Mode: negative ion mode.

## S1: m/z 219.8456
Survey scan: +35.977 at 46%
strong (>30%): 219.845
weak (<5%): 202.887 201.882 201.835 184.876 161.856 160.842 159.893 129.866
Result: Reads as inorganic or metal-containing ion. Confidence 0.80. Retention time: 0.0 min.

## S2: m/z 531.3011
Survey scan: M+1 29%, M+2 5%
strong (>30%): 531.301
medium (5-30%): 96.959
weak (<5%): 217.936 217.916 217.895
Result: Ion formula probably C27H47O8S-. Retention time: 1.1 min.

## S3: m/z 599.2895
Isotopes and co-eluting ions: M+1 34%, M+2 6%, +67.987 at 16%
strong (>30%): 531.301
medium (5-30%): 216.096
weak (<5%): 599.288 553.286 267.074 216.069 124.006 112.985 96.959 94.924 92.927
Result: Tentatively 5b-Cyprinol sulfate, CC(CCCC(CO)COS(=O)(=O)O)C1CCC2C3C(O)CC4CC(O)CCC4(C)C3CC(O)C12C or a related isomer (C27H48O8S, [M-H+HCOONa]-). Another ion of the same compound would help confirm this. Confidence 0.63. Retention time: 1.2 min.

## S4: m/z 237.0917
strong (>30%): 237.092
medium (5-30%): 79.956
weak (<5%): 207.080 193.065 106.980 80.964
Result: Composition C8H17N2O4S-; not identified further. A better scan would help confirm this. Retention time: 1.3 min.

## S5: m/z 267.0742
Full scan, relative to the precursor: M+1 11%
strong (>30%): 267.074 [C10H11N4O5- (precursor)] 135.030 [C4H7O5-]
weak (<5%): 215.115
Result: Tentatively Inosine, O=c1nc[nH]c2c1ncn2C1OC(CO)C(O)C1O or a related isomer (C10H12N4O5, [M-H]-). Confidence 0.52. Retention time: 1.3 min.
Structure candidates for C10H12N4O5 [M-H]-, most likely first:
- Inosine, O=c1nc[nH]c2c1ncn2C1OC(CO)C(O)C1O (0.41)
- Allopurinol riboside, OCC1OC(n2ncc3c(O)ncnc32)C(O)C1O (0.14)
- O=c1c2[nH]cnc2ncn1C1OC(CO)C(O)C1O (0.03)
- none of these (0.42)

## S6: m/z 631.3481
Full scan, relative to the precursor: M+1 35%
strong (>30%): 631.348 [C31H47N6O8- (precursor)] 130.087
medium (5-30%): 371.231 [C17H31N4O5-] 347.173 256.204 [C13H26N3O2-] 243.171 217.098 [C10H11N5O-•] 199.182 129.066 87.055 60.928
weak (<5%): 518.295 410.121 404.195 [C19H26N5O5-] 329.161 [C16H25O7-] 327.241 [C16H31N4O3-] 301.716 199.087 [C10H9N5-•] 166.808 152.046 117.991
Result: Ion formula probably C31H47N6O8-. Confidence 0.66. Retention time: 1.4 min.

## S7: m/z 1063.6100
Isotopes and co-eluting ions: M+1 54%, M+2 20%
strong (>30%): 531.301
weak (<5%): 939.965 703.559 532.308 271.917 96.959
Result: Ion formula probably C54H95O16S2-. Another ion of the same compound would help confirm this. Some main peaks are unassigned, so the spectrum may be mixed. Retention time: 1.4 min.

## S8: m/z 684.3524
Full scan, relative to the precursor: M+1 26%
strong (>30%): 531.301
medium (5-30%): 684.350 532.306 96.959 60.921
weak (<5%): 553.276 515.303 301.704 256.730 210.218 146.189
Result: Formula candidates: C34H55NO11P- (score 0.48, explains 59%). Retention time: 1.4 min.

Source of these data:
Organism: Danio rerio
MS platform: Thermo Q Exactive HF-X Orbitrap
Preparation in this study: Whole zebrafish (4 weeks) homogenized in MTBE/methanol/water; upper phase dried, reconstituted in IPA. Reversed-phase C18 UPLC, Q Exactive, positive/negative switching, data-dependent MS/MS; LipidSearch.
Sample metadata: genotype: wild type; method: reversed phase C18, positive/negative switching, lipidomics; material: muscle; time: 4 weeks; chromatography: Reversed phase; ACQUITY UPLC BEH C18 (100 x 2.1mm,1.7um)
Project: Lipidomics of Tango2 Deficient and Wildtype Zebrafish Muscle Tissue
Repository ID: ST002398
